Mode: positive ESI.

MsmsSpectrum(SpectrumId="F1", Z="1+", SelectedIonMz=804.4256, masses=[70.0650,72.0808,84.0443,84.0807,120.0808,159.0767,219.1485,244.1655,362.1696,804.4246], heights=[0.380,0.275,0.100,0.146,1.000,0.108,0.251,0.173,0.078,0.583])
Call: Fragments with one fitting formula: 159.0767 C6H11N2O3+, 120.0808 C8H10N+, 84.0807 C5H10N+, 84.0443 C4H6NO+, 72.0808 C4H10N+, 70.0650 C4H8N+. Elutes at 3.2 min.

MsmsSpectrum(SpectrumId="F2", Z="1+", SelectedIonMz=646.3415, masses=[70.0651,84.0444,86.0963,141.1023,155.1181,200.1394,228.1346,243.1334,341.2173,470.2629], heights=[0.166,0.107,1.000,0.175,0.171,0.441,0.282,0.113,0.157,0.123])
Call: Ion C27H48N7O11+, likely [M+H]+ of C27H47N7O11; structure open. Confidence 0.81. Elutes at 3.8 min.
Annotated peaks: m/z 70.0651 C4H8N+ | m/z 84.0444 C4H6NO+ | m/z 86.0963 C5H12N+ | m/z 141.1023 C7H13N2O+ | m/z 155.1181 C8H15N2O+ | m/z 200.1394 C9H18N3O2+ | m/z 228.1346 C10H18N3O3+ | m/z 243.1334 C11H19N2O4+

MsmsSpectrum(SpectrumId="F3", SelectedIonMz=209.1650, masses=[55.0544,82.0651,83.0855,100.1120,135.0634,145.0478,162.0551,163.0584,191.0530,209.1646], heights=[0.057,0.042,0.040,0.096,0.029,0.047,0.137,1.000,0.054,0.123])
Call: The ion is C12H21N2O+. A better scan would help confirm this. Much of the strong signal is not assigned to this ion. Elutes at 3.4 min.

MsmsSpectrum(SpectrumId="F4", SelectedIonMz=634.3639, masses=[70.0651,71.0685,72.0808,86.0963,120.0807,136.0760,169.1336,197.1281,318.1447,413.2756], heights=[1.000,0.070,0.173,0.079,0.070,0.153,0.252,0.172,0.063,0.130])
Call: Ion C31H49N6O8+, likely [M+H]+ of C31H48N6O8; structure open. Class: Polypeptides. The selected precursor is its M+1 isotope peak. Confidence 0.80. Elutes at 4.3 min.

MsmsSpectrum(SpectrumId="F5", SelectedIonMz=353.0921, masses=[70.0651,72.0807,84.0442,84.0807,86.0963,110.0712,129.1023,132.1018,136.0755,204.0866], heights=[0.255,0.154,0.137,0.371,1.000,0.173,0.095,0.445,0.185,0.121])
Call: Fragments with one fitting formula: 136.0755 C8H10NO+, 132.1018 C6H14NO2+, 129.1023 C6H13N2O+, 110.0712 C5H8N3+, 86.0963 C5H12N+, 84.0807 C5H10N+, 84.0442 C4H6NO+, 72.0807 C4H10N+, 70.0651 C4H8N+. Elutes at 1.1 min.

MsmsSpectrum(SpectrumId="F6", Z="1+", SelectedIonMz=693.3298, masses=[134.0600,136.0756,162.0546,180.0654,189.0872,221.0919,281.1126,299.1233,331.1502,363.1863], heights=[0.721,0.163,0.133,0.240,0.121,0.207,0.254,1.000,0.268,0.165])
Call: Fragments with one fitting formula: 136.0756 C8H10NO+. Elutes at 3.1 min.

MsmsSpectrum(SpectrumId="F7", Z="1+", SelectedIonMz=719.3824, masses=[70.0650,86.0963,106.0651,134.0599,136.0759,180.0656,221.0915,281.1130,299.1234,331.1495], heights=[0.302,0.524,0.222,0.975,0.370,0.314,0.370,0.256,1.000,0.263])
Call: Tentative composition C31H55N6O13+. This spectrum alone may not be enough to confirm it. Confidence 0.52. Elutes at 3.7 min.
Annotated peaks: m/z 70.0650 C4H8N+ | m/z 86.0963 C5H12N+ | m/z 106.0651 C7H8N+ | m/z 134.0599 C8H8NO+ | m/z 136.0759 C8H10NO+ | m/z 180.0656 C9H10NO3+ | m/z 221.0915 C11H13N2O3+ | m/z 281.1130 C13H17N2O5+ | m/z 299.1234 C13H19N2O6+ | m/z 331.1495 C14H23N2O7+

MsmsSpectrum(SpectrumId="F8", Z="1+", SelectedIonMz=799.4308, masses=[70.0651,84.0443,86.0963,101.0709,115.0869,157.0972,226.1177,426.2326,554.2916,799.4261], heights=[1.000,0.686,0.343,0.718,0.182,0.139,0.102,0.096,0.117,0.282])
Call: Ion C34H59N10O12+, likely [M+H]+ of C34H58N10O12; structure open. Confidence 0.90. Elutes at 3.9 min.
Annotated peaks: m/z 70.0651 C4H8N+ | m/z 84.0443 C4H6NO+ | m/z 86.0963 C5H12N+ | m/z 101.0709 C4H9N2O+ | m/z 115.0869 C5H11N2O+ | m/z 157.0972 C7H13N2O2+ | m/z 226.1177 C10H16N3O3+ | m/z 799.4261 precursor

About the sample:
Sample origin: Mus musculus
MS platform: Q Exactive
Extract: 70% methanol
Genotype: wild type
Material: feces
Project: BAAT knockout mouse metabolome
